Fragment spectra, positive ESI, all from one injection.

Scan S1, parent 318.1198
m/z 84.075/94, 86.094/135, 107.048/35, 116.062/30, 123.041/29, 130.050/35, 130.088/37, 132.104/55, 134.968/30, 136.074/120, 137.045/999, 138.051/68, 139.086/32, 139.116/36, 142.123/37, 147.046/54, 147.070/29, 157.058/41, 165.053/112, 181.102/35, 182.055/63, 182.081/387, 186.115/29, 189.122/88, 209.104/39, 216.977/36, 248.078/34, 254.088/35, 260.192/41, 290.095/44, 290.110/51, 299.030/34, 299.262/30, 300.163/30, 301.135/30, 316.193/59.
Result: Unknown. Elutes at 0.5 min.

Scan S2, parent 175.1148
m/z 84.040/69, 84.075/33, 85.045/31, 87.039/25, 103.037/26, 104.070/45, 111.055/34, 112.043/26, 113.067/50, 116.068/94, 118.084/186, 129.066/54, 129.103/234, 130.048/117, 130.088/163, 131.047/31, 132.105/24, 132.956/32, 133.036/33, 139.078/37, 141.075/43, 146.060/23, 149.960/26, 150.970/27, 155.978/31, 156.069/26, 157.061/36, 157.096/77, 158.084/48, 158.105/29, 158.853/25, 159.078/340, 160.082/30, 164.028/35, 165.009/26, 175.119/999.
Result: No annotation. Elutes at 0.5 min.

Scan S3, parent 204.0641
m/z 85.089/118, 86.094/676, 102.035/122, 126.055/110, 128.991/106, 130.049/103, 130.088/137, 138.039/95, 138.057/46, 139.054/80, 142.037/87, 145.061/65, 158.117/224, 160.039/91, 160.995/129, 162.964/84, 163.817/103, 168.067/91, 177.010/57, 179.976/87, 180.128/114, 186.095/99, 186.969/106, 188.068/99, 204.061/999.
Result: Best ion formula, uncertain: C9H11NNaO3+. Another ion of the same compound would help confirm this. Elutes at 0.6 min.

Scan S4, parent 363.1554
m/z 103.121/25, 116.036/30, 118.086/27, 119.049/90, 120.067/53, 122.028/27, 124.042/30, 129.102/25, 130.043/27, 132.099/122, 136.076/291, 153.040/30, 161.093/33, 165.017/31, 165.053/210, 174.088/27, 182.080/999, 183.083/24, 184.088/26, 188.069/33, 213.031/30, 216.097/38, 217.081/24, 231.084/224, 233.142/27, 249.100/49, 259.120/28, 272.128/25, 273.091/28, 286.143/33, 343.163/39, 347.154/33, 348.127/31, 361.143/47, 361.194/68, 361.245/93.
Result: [2M+H]+ of C9H11NO3, probably Tyrosine, NC(Cc1ccc(O)cc1)C(=O)O. Class: Carboxylic acids and derivatives. Another ion of the same compound would help confirm this. Confidence 0.81. Elutes at 0.6 min.
Fragment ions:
- m/z 119.049 C8H7O+
- m/z 136.076 C8H10NO+ tyrosine immonium
- m/z 182.080 C9H12NO3+

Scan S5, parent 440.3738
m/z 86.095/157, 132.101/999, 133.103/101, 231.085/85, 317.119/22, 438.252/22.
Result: Ranked ion formulas (unconfirmed): C26H50NO4+, score 0.09. Elutes at 0.7 min.

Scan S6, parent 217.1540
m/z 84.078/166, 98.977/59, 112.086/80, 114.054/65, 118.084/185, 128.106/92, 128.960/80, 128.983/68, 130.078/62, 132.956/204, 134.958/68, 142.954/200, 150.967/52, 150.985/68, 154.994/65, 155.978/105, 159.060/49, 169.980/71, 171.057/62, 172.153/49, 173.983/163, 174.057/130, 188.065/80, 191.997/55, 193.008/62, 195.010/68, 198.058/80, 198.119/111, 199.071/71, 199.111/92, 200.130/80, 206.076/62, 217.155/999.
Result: Best ion formula, uncertain: C10H21N2O3+. A better scan would help confirm this. Elutes at 0.7 min.

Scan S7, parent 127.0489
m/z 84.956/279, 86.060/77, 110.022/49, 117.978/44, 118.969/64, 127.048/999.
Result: Mass differences fit NH3 to 110.022. Elutes at 0.8 min.

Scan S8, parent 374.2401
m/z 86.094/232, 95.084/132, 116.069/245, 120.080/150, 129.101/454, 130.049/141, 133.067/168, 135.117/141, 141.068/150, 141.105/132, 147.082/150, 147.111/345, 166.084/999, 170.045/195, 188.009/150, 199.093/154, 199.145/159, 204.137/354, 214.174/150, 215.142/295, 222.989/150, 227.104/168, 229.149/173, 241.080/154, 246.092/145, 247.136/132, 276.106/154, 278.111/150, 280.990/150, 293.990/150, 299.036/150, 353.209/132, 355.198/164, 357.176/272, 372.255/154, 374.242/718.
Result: Small ions: 120.080 C8H10N+. Elutes at 1.0 min.

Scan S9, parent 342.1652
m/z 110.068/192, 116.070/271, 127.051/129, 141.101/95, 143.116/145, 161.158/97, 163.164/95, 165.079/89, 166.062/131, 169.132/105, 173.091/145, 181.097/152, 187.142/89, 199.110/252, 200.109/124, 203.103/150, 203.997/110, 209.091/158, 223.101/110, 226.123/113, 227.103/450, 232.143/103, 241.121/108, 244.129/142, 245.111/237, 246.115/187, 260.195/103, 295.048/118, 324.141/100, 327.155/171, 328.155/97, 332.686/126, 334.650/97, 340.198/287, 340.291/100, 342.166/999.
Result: Best ion formula, uncertain: C15H24N3O6+. A better scan would help confirm this. Elutes at 1.5 min.

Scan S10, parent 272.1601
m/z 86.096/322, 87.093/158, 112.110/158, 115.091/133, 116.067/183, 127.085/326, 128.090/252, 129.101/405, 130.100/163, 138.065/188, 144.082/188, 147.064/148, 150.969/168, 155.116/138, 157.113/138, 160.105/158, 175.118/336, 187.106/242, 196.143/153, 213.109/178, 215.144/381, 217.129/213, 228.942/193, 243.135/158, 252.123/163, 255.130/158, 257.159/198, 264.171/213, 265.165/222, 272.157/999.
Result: Best ion formula, uncertain: C12H22N3O4+. A better scan would help confirm this. Elutes at 1.5 min.

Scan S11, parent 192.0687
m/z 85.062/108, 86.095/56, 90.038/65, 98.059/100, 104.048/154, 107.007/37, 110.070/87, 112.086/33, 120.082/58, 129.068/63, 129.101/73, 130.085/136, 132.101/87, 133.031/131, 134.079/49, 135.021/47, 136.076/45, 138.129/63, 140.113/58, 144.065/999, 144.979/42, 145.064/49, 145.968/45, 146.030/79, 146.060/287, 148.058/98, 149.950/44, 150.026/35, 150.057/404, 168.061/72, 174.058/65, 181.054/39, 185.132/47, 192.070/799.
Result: Ion C7H14NO3S+, likely [M+H]+ of C7H13NO3S; structure open. A better scan would help confirm this. Confidence 0.91. Elutes at 2.0 min.
Chance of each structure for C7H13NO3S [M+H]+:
- N-acetyl-dl-methionine, CSCCC(NC(C)=O)C(=O)O 32%
- 2-(butanoylamino)-3-sulfanylpropanoic acid, CCCC(=O)NC(CS)C(=O)O 8%
- none of these 60%
Fragment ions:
- m/z 86.095 C5H12N+
- m/z 90.038 C3H8NS+
- m/z 98.059 C5H8NO+
- m/z 130.085 C6H12NO2+
- m/z 132.101 C6H14NO2+
- m/z 133.031 C5H9O2S+
- m/z 144.065 C6H10NO3+
- m/z 174.058 C7H12NO2S+
- m/z 192.070 precursor

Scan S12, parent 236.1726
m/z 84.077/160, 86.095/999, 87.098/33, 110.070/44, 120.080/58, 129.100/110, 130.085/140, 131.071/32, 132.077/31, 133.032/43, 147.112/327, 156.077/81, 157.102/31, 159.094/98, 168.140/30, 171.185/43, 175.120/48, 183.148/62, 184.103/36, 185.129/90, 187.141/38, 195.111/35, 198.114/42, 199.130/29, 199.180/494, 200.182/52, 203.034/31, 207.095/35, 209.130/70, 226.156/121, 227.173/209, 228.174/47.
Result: Small ions: 147.112 C6H15N2O2+. Elutes at 2.1 min.

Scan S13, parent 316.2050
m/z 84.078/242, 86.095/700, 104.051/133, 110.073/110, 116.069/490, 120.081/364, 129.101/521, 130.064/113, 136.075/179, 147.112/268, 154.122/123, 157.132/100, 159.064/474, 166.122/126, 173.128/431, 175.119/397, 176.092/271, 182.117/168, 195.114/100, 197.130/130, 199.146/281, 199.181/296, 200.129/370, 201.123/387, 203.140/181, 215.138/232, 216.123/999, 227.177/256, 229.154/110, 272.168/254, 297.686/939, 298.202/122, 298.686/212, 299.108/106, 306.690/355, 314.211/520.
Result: Small ions: 166.122 C10H16NO+, 154.122 C9H16NO+, 130.064 C9H8N+, 120.081 C8H10N+. Elutes at 2.1 min.

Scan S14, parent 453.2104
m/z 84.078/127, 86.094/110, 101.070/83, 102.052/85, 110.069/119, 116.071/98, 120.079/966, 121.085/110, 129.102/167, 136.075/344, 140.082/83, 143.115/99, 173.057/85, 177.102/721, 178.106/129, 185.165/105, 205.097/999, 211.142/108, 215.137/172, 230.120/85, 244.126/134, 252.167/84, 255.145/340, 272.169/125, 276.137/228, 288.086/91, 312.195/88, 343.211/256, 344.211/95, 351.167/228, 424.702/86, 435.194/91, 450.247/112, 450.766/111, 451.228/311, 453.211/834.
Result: Small ions: 129.102 C6H13N2O+, 121.085 C5H13O3+, 116.071 C5H10NO2+, 101.070 C4H9N2O+. Elutes at 2.1 min.

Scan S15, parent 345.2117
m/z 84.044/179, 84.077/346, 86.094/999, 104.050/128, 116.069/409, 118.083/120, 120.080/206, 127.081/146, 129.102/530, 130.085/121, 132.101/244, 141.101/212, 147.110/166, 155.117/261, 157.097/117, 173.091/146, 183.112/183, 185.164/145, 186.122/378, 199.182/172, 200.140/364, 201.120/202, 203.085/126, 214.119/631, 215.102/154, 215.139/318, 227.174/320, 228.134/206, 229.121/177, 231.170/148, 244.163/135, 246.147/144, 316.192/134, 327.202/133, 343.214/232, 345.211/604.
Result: Ion C15H29N4O5+, likely [M+H]+ of C15H28N4O5; structure open. Confidence 0.95. Elutes at 2.3 min.
Chance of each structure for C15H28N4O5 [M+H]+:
- Asn-Val-Ile, CCC(C)C(NC(=O)C(NC(=O)C(N)CC(N)=O)C(C)C)C(=O)O 7%
- Asn-Val-Leu, CC(C)CC(NC(=O)C(NC(=O)C(N)CC(N)=O)C(C)C)C(=O)O 5%
- Asn-Ile-Val, CCC(C)C(NC(=O)C(N)CC(N)=O)C(=O)NC(C(=O)O)C(C)C 3%
- none of these 85%
Fragment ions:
- m/z 84.044 C4H6NO+
- m/z 116.069 C5H10NO2+
- m/z 120.080 C8H10N+
- m/z 129.102 C6H13N2O+
- m/z 132.101 C6H14NO2+
- m/z 141.101 C7H13N2O+
- m/z 155.117 C8H15N2O+
- m/z 157.097 C7H13N2O2+
- m/z 173.091 C7H13N2O3+
- m/z 183.112 C9H15N2O2+
- m/z 185.164 C10H21N2O+
- m/z 214.119 C9H16N3O3+
- m/z 215.102 C9H15N2O4+
- m/z 215.139 C10H19N2O3+
- m/z 227.174 C12H23N2O2+
- m/z 228.134 C10H18N3O3+
- m/z 229.121 C13H15N3O+•
- m/z 231.170 C11H23N2O3+
- m/z 246.147 C13H18N4O+•
- m/z 327.202 C15H27N4O4+
- m/z 345.211 precursor

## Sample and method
Sample origin: Mus musculus
Acquired on: maXis
Preparation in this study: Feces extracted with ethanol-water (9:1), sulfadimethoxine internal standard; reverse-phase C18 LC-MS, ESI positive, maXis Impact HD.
Sample metadata: antibiotics: none; genotype: Iga knockout; method: reverse phase C18, ESI positive, maXis Impact HD; time: 11 months; health: NASH, HCC, no IgA; strain: C57Bl/6; extract: ethanol-water (9:1); material: feces; treatment: high-fat diet
Study: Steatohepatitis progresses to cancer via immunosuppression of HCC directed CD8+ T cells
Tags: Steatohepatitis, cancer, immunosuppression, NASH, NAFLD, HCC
